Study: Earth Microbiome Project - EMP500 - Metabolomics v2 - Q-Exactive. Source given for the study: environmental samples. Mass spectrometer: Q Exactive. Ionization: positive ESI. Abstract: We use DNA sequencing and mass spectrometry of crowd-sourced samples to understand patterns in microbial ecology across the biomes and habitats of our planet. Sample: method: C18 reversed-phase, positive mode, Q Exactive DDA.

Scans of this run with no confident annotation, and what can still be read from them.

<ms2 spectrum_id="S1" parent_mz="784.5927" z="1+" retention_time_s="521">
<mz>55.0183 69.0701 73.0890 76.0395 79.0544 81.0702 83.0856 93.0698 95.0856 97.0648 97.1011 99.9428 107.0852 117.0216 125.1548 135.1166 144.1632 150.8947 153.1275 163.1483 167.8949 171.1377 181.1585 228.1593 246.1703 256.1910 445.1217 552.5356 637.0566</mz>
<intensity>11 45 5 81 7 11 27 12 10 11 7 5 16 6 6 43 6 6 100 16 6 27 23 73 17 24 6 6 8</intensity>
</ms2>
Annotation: Low-mass fragments fit 171.1377 C10H19O2+, 163.1483 C12H19+, 153.1275 C10H17O+, 135.1166 C10H15+, 107.0852 C8H11+, 97.1011 C7H13+, 97.0648 C6H9O+, 95.0856 C7H11+, 93.0698 C7H9+, 83.0856 C6H11+, 81.0702 C6H9+, 79.0544 C6H7+, 76.0395 C2H6NO2+, 69.0701 C5H9+, 55.0183 C3H3O+. No formula scored well. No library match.

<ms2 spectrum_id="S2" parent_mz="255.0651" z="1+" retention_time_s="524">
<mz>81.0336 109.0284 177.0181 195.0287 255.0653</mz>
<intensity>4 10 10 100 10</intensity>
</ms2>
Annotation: Composition C15H11O4+; not identified further. May be an in-source fragment. Some main peaks are unassigned, so the spectrum may be mixed.

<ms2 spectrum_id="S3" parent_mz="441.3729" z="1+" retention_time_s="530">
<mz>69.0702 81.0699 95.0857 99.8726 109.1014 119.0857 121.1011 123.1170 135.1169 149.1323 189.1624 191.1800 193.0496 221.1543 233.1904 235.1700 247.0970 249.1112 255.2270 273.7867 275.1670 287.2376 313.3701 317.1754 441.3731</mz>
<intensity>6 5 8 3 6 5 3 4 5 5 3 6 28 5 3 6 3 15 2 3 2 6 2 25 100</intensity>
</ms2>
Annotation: Tentative composition C30H49O2+.

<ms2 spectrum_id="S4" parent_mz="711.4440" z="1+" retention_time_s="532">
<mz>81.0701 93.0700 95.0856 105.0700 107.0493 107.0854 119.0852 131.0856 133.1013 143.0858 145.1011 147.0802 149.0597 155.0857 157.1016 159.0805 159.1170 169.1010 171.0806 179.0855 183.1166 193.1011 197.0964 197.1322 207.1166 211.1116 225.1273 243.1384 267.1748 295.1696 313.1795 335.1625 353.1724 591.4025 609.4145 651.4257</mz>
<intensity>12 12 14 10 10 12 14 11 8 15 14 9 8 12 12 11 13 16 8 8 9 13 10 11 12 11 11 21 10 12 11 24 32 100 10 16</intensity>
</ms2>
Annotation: Candidate ion formulas, none certain: C35H68O12P+ 0.62; C40H64NaO9+ 0.25. Top candidate: [M+H]+ of C35H67O12P. Assuming C35H68O12P+: peaks explained: 609.4145 C31H62O9P+, 591.4025 C31H60O8P+, 353.1724 C15H30O7P+, 335.1625 C15H28O6P+, 313.1795 C20H25O3+, 295.1696 C20H23O2+, 267.1748 C19H23O+, 243.1384 C16H19O2+, 225.1273 C16H17O+, 211.1116 C15H15O+, 207.1166 C16H15+, 197.1322 C15H17+, 197.0964 C14H13O+, 193.1011 C15H13+, 183.1166 C14H15+, 179.0855 C14H11+, 171.0806 C12H11O+, 169.1010 C13H13+, 159.1170 C12H15+, 159.0805 C11H11O+, 157.1016 C12H13+, 155.0857 C12H11+, 149.0597 C9H9O2+, 147.0802 C10H11O+, 145.1011 C11H13+, 143.0858 C11H11+, 133.1013 C10H13+, 131.0856 C10H11+, 119.0852 C9H11+, 107.0854 C8H11+, 107.0493 C7H7O+, 105.0700 C8H9+, 95.0856 C7H11+, 93.0700 C7H9+, 81.0701 C6H9+. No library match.

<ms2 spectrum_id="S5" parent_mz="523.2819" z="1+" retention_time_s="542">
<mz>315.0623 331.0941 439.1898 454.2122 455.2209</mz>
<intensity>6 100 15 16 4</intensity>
<ion>"C18H12NaO4+" "C19H16NaO4+" "" "C28H31NaO4+•" ""</ion>
</ms2>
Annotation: C33H40NaO4+; most likely C33H40O4 as [M+Na]+. No structure assigned.
Ranked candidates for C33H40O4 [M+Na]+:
- CC(C)=CCC1CC2(CC=C(C)C)C(=O)C3=C(OC(C)(C)C=C3)C(C(=O)c3ccccc3)(C2=O)C1(C)C, p=0.09
- CC(C)=CCCC(C)=CCC1(CC=C(C)C)C(O)=C(C(=O)c2ccccc2)C(=O)C2=C1OC(C)(C)C=C2 (in silico), p=0.07
- C=C(C)C1CC23CC(CC=C(C)C)C(C)(C)C(CC=C(C)C)(C(=O)C(C(=O)c4ccccc4)=C2O1)C3=O, p=0.04
- CC(C)=CCC1CC2(CC=C(C)C)C(=O)c3c(oc4ccccc4c3=O)C(CC=C(C)C)(C2=O)C1(C)C (in silico), p=0.03
- none of these, p=0.77

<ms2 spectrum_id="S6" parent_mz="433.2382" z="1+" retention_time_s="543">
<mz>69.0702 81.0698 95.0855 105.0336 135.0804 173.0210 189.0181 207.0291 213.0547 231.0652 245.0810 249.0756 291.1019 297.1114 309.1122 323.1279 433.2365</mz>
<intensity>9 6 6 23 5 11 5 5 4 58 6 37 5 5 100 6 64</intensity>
<ion>"C5H9+" "C6H9+" "C7H11+" "C7H5O+" "C9H11O+" "" "" "" "C13H9O3+" "C13H11O4+" "C14H13O4+" "" "C19H15O3+" "C18H17O4+" "C19H17O4+" "C20H19O4+" "precursor"</ion>
</ms2>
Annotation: C28H33O4+; most likely C28H32O4 as [M+H]+. No structure assigned. Likely class: Benzene and substituted derivatives.
Ranked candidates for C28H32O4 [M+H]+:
- C=C(C)C(CC=C(C)C)Cc1c(O)c2c(c(C(=O)c3ccccc3)c1O)OC(C)(C)C=C2 (in silico), p=0.04
- CC(C)=CCCC(C)=CCc1c(O)c2c(c(C(=O)c3ccccc3)c1O)OC(C)(C)C=C2 (in silico), p=0.04
- CC(C)=CCCC(C)=CCc1c(O)c(C(=O)c2ccccc2)c(O)c2c1OC(C)(C)C=C2 (in silico), p=0.03
- none of these, p=0.89

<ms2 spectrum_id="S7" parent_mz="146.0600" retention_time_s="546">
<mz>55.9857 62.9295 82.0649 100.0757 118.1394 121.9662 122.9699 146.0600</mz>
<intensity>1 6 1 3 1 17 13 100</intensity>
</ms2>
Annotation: Tentative composition C9H8NO+. This spectrum alone may not be enough to confirm it.

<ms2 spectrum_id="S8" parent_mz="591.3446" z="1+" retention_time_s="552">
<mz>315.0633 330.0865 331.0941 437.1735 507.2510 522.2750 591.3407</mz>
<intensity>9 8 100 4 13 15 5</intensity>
<ion>"C18H12NaO4+" "" "C19H16NaO4+" "C27H26NaO4+" "C32H36NaO4+" "C33H39NaO4+•" "precursor"</ion>
</ms2>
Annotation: Tentative composition C38H48NaO4+.

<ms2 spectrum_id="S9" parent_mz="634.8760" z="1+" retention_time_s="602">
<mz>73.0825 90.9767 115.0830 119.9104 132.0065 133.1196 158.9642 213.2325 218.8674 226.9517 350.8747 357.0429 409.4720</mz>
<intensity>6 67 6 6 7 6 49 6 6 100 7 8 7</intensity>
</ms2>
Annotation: Reads as inorganic or metal-containing ion.

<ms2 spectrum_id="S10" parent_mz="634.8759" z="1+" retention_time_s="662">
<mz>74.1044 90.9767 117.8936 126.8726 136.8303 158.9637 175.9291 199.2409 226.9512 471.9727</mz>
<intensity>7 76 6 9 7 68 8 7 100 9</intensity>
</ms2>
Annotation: Reads as inorganic or metal-containing ion.

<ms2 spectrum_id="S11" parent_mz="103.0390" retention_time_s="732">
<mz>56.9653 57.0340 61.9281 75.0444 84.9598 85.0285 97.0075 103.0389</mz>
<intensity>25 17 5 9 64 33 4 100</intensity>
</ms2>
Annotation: C4H7O3+; most likely C4H6O3 as [M+H]+. No structure assigned.
